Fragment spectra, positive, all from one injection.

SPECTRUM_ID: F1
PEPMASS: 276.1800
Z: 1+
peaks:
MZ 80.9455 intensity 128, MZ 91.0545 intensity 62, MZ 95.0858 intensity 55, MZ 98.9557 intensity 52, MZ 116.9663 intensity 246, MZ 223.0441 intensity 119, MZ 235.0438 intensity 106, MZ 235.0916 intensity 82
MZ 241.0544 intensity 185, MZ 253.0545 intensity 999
Fragments with one fitting formula: 95.0858 C7H11+, 91.0545 C7H7+. Eluted at 4.1 min.

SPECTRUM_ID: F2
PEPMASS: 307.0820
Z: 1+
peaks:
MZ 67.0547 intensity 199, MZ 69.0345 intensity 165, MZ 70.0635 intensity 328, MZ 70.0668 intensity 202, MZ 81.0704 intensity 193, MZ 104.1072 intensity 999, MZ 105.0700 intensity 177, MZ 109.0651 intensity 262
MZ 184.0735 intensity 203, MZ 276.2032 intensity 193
Tentative composition C16H11N4O3+. A better scan would help confirm this. Eluted at 4.1 min.

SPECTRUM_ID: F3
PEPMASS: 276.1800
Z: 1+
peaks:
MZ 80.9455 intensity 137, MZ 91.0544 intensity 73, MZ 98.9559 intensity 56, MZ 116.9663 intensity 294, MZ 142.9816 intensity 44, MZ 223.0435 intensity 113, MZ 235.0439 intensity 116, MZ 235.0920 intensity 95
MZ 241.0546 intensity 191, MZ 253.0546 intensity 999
Tentative composition C13H26NO5+. This spectrum alone may not be enough to confirm it. Much of the strong signal is not assigned to this ion. Eluted at 4.2 min.

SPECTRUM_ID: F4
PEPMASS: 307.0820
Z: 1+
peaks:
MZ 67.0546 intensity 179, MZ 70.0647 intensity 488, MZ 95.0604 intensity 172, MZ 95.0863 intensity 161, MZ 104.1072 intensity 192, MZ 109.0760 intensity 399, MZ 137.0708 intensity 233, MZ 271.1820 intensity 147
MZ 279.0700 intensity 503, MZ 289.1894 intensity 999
Fragments with one fitting formula: 104.1072 C5H14NO+, 95.0863 C7H11+, 70.0647 C4H8N+, 67.0546 C5H7+. Often a marker: 104.1072 (choline), 70.0647 (proline immonium); isomers are possible. Eluted at 4.1 min.

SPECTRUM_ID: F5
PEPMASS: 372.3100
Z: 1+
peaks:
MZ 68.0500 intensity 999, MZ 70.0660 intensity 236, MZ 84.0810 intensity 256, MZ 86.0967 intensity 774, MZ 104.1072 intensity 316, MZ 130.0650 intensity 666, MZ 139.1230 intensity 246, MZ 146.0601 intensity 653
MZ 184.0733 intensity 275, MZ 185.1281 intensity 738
Tentative composition C21H42NO4+. A better scan would help confirm this. Confidence 0.77. Eluted at 4.0 min.
Fragment ions: 130.0650 = C9H8N+; 104.1072 = C5H14NO+; 86.0967 = C5H12N+; 84.0810 = C5H10N+; 70.0660 = C4H8N+; 68.0500 = C4H6N+

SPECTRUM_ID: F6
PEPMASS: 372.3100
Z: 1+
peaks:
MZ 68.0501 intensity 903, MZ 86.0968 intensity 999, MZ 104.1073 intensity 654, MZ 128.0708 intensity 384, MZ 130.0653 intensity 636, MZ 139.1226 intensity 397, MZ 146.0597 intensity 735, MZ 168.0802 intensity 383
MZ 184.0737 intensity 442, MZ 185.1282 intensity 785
Fragments with one fitting formula: 130.0653 C9H8N+, 104.1073 C5H14NO+, 86.0968 C5H12N+, 68.0501 C4H6N+. Often a marker: 130.0653 (indole methylene), 104.1073 (choline); isomers are possible. Eluted at 4.0 min.

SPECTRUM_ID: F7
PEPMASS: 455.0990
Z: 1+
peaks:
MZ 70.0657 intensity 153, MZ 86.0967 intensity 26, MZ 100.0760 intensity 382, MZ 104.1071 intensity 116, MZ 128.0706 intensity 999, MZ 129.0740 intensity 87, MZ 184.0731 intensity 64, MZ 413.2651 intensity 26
Fragments with one fitting formula: 104.1071 C5H14NO+, 70.0657 C4H8N+. Often a marker: 70.0657 (proline immonium); isomers are possible. Eluted at 4.0 min.

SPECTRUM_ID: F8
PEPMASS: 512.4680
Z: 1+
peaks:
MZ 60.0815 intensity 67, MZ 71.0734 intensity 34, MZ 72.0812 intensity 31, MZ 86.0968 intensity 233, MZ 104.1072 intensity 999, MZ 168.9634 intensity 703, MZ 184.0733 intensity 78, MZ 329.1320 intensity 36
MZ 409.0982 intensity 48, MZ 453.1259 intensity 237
Fragments with one fitting formula: 104.1072 C5H14NO+, 86.0968 C5H12N+, 60.0815 C3H10N+. Often a marker: 104.1072 (choline); isomers are possible. Eluted at 4.0 min.

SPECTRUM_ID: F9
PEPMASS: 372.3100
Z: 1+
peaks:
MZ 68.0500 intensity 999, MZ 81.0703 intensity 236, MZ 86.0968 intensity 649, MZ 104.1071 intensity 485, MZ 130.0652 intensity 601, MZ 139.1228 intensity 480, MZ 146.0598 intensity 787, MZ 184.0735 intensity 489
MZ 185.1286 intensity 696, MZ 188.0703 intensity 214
Fragments with one fitting formula: 104.1071 C5H14NO+, 86.0968 C5H12N+, 81.0703 C6H9+, 68.0500 C4H6N+. Often a marker: 104.1071 (choline); isomers are possible. Eluted at 4.0 min.

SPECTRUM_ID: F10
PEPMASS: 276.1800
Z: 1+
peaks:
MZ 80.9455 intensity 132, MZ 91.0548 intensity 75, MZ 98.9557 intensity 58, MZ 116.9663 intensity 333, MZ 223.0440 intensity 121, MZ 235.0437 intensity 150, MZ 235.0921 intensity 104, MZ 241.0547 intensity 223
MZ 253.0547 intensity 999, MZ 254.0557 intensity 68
Tentative composition C13H26NO5+. This spectrum alone may not be enough to confirm it. Much of the strong signal is not assigned to this ion. Eluted at 4.1 min.

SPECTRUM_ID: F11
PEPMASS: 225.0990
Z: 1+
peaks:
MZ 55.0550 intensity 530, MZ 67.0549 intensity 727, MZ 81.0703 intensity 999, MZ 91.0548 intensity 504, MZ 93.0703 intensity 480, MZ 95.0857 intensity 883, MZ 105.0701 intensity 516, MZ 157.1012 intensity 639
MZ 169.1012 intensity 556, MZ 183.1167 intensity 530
Fragments with one fitting formula: 105.0701 C8H9+, 95.0857 C7H11+, 93.0703 C7H9+, 91.0548 C7H7+, 81.0703 C6H9+, 67.0549 C5H7+, 55.0550 C4H7+. Often a marker: 91.0548 (benzyl or tropylium); isomers are possible. Eluted at 4.1 min.

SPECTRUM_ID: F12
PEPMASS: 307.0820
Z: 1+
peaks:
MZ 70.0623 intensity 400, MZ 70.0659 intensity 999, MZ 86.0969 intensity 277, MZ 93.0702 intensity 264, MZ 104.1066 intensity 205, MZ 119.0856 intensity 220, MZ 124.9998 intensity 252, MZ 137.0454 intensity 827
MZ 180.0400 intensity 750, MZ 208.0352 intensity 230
Fragments with one fitting formula: 119.0856 C9H11+, 104.1066 C5H14NO+, 93.0702 C7H9+, 86.0969 C5H12N+, 70.0659 C4H8N+. Often a marker: 104.1066 (choline), 86.0969 (leucine or isoleucine immonium), 70.0659 (proline immonium); isomers are possible. Eluted at 4.0 min.

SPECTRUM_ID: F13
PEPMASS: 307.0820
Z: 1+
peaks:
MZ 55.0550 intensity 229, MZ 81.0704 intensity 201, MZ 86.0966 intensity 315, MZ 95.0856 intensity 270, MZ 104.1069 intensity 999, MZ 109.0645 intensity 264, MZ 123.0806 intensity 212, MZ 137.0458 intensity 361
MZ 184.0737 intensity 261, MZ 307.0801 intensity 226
Fragments with one fitting formula: 104.1069 C5H14NO+, 95.0856 C7H11+, 86.0966 C5H12N+, 81.0704 C6H9+, 55.0550 C4H7+. Often a marker: 104.1069 (choline); isomers are possible. Eluted at 4.1 min.

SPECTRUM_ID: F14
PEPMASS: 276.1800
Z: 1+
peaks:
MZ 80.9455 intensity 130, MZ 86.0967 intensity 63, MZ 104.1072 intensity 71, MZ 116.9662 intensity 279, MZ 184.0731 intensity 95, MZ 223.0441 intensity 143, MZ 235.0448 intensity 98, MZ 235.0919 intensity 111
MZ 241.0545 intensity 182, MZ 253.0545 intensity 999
Fragments with one fitting formula: 104.1072 C5H14NO+, 86.0967 C5H12N+. Eluted at 4.0 min.

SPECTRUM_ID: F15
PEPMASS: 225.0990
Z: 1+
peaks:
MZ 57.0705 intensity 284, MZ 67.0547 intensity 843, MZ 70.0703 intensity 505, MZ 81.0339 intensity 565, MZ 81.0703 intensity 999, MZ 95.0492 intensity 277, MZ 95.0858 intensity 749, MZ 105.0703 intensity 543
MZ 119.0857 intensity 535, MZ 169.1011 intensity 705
Fragments with one fitting formula: 119.0857 C9H11+, 105.0703 C8H9+, 95.0858 C7H11+, 81.0703 C6H9+, 67.0547 C5H7+, 57.0705 C4H9+. Eluted at 4.1 min.

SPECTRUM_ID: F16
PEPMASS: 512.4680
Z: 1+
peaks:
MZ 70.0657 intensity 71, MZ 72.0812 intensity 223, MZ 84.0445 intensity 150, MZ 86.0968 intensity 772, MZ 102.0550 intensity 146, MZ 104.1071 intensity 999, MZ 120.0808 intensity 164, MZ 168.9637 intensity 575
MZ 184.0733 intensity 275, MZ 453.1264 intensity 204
Fragments with one fitting formula: 104.1071 C5H14NO+, 102.0550 C4H8NO2+, 86.0968 C5H12N+, 84.0445 C4H6NO+, 72.0812 C4H10N+, 70.0657 C4H8N+. Often a marker: 104.1071 (choline), 84.0445 (glutamate or glutamine fragment); isomers are possible. Eluted at 4.1 min.

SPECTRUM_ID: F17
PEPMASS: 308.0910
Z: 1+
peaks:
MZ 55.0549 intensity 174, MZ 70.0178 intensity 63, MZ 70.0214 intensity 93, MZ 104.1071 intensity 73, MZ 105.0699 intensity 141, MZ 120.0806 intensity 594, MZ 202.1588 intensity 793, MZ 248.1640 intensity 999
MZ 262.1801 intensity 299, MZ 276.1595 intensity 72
Fragments with one fitting formula: 104.1071 C5H14NO+, 55.0549 C4H7+. Eluted at 4.1 min.

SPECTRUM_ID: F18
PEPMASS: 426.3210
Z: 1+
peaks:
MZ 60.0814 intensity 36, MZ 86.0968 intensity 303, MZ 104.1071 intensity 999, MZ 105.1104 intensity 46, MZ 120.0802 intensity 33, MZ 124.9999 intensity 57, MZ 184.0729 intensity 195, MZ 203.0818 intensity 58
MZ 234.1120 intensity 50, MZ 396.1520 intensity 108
Fragments with one fitting formula: 104.1071 C5H14NO+, 86.0968 C5H12N+. Often a marker: 104.1071 (choline); isomers are possible. Eluted at 4.2 min.

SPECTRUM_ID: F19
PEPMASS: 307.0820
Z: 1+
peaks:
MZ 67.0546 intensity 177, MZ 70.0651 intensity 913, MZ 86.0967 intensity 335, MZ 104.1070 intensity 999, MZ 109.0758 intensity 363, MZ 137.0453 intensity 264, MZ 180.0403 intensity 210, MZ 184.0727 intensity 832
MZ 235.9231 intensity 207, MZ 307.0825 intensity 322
Fragments with one fitting formula: 104.1070 C5H14NO+, 86.0967 C5H12N+, 70.0651 C4H8N+, 67.0546 C5H7+. Often a marker: 104.1070 (choline), 70.0651 (proline immonium); isomers are possible. Eluted at 4.1 min.

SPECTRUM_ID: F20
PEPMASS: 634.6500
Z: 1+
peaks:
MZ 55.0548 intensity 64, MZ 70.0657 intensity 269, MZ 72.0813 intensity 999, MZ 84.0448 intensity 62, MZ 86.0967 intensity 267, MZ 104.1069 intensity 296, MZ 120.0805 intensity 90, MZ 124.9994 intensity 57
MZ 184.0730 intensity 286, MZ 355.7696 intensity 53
Ranked ion formulas (unconfirmed): C42H84NO2+ 0.77. Assuming C42H84NO2+: assigned ions: 120.0805 C8H10N+, 104.1069 C5H14NO+, 86.0967 C5H12N+, 84.0448 C4H6NO+, 72.0813 C4H10N+, 70.0657 C4H8N+, 55.0548 C4H7+. Eluted at 4.2 min.

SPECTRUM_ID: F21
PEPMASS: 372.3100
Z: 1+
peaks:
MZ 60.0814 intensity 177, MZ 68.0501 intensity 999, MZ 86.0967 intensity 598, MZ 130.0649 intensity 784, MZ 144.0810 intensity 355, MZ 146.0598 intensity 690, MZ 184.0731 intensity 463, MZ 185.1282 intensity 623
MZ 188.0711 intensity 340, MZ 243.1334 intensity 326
Fragments with one fitting formula: 144.0810 C10H10N+, 86.0967 C5H12N+, 68.0501 C4H6N+, 60.0814 C3H10N+. Ranked ion formulas (unconfirmed): C21H42NO4+ 0.57. Eluted at 4.1 min.

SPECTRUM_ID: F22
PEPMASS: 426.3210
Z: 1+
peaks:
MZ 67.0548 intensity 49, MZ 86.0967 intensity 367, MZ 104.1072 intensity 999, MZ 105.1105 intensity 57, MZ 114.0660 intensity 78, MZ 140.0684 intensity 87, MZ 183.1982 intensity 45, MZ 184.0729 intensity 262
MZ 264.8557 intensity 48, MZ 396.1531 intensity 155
Fragments with one fitting formula: 104.1072 C5H14NO+, 86.0967 C5H12N+. Often a marker: 104.1072 (choline); isomers are possible. Eluted at 4.1 min.

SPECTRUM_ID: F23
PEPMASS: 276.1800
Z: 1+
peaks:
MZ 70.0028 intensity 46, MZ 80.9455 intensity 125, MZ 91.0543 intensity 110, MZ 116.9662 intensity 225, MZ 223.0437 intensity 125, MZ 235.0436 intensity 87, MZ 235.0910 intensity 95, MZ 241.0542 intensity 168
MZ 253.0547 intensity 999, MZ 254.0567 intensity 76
Tentative composition C13H26NO5+. This spectrum alone may not be enough to confirm it. Much of the strong signal is not assigned to this ion. Eluted at 4.0 min.

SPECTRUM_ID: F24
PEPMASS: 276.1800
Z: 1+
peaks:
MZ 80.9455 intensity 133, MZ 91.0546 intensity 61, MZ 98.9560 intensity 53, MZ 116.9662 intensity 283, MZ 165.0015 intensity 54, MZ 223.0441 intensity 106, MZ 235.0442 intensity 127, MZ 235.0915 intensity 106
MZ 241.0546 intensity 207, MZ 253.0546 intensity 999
Fragments with one fitting formula: 91.0546 C7H7+. Eluted at 4.1 min.

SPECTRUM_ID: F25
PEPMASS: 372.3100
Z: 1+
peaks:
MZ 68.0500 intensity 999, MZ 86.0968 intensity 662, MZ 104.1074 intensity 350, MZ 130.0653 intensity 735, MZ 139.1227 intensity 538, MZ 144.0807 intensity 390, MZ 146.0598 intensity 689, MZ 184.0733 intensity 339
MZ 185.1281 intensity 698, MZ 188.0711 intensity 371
Fragments with one fitting formula: 130.0653 C9H8N+, 104.1074 C5H14NO+, 86.0968 C5H12N+, 68.0500 C4H6N+. Often a marker: 130.0653 (indole methylene), 104.1074 (choline); isomers are possible. Eluted at 4.1 min.

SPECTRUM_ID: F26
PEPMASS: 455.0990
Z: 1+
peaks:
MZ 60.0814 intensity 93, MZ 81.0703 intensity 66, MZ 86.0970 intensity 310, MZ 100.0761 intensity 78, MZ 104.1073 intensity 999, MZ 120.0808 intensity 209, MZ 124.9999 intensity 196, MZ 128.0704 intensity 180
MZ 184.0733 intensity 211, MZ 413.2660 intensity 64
Fragments with one fitting formula: 120.0808 C8H10N+, 104.1073 C5H14NO+, 86.0970 C5H12N+, 81.0703 C6H9+, 60.0814 C3H10N+. Often a marker: 120.0808 (phenylalanine immonium), 104.1073 (choline); isomers are possible. Ranked ion formulas (unconfirmed): C17H20N4O9P+ 0.08. Eluted at 4.2 min.

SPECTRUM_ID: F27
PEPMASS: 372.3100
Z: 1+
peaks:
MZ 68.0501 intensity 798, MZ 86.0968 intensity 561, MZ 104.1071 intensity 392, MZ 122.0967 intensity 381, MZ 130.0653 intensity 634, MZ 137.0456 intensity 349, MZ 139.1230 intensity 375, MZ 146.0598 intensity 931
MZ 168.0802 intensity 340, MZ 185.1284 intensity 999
Fragments with one fitting formula: 130.0653 C9H8N+, 122.0967 C8H12N+, 104.1071 C5H14NO+, 86.0968 C5H12N+, 68.0501 C4H6N+. Often a marker: 130.0653 (indole methylene), 104.1071 (choline); isomers are possible. Eluted at 4.1 min.

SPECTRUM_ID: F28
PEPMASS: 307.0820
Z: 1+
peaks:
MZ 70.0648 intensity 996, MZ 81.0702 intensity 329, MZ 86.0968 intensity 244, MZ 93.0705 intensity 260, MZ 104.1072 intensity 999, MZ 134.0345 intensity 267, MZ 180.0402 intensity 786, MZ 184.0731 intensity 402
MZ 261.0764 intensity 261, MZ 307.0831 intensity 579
Neutral losses: CH2O2 to 261.0764. Fragments with one fitting formula: 104.1072 C5H14NO+, 93.0705 C7H9+, 86.0968 C5H12N+, 81.0702 C6H9+, 70.0648 C4H8N+. Often a marker: 104.1072 (choline), 70.0648 (proline immonium); isomers are possible. Eluted at 4.0 min.

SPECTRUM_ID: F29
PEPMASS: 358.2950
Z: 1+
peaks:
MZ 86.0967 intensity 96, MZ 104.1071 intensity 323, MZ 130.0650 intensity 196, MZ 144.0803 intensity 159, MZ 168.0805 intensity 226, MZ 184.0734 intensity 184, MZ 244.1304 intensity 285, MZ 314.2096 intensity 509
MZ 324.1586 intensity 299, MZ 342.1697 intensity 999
Tentative composition C20H40NO4+. A better scan would help confirm this. Much of the strong signal is not assigned to this ion. Eluted at 4.0 min.

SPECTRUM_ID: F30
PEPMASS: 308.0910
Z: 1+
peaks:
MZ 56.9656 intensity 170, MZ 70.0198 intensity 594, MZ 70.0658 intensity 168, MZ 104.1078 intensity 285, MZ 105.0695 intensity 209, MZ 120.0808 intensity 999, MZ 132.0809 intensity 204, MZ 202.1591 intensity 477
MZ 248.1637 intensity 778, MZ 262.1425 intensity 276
Fragments with one fitting formula: 132.0809 C9H10N+, 104.1078 C5H14NO+, 70.0658 C4H8N+. Often a marker: 104.1078 (choline), 70.0658 (proline immonium); isomers are possible. Eluted at 4.0 min.

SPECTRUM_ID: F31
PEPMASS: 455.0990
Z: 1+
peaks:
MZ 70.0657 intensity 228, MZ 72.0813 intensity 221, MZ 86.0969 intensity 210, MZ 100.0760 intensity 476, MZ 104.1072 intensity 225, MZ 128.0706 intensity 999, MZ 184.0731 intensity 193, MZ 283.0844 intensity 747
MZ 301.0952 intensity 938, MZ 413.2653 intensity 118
Fragments with one fitting formula: 104.1072 C5H14NO+, 86.0969 C5H12N+, 72.0813 C4H10N+, 70.0657 C4H8N+. Often a marker: 104.1072 (choline), 70.0657 (proline immonium); isomers are possible. Eluted at 4.1 min.

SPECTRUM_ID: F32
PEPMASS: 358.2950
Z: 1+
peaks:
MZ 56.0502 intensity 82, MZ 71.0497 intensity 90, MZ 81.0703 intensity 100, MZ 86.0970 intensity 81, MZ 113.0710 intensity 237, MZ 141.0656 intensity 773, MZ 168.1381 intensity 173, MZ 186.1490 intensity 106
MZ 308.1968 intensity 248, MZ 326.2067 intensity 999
Tentative composition C20H40NO4+. A better scan would help confirm this. Much of the strong signal is not assigned to this ion. Eluted at 4.0 min.

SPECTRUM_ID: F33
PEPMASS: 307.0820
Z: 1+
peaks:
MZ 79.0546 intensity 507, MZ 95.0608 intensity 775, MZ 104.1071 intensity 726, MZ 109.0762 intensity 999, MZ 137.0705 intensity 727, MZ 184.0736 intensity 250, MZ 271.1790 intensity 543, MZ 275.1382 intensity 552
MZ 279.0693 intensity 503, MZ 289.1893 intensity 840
Fragments with one fitting formula: 109.0762 C6H9N2+, 104.1071 C5H14NO+, 95.0608 C5H7N2+, 79.0546 C6H7+. Often a marker: 104.1071 (choline); isomers are possible. Eluted at 4.1 min.

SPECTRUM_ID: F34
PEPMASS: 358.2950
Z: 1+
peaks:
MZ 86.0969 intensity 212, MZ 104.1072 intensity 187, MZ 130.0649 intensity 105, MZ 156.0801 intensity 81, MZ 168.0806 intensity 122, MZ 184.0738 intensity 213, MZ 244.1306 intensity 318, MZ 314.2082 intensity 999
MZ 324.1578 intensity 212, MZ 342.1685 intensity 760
Tentative composition C20H40NO4+. A better scan would help confirm this. Much of the strong signal is not assigned to this ion. Eluted at 4.1 min.

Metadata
Source: Papio
MS platform: Q Exactive
Preparation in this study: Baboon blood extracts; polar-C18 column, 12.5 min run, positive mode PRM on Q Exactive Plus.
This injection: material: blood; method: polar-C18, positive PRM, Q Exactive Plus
Data set: Massive UTEP BB Pos PRM 04192019
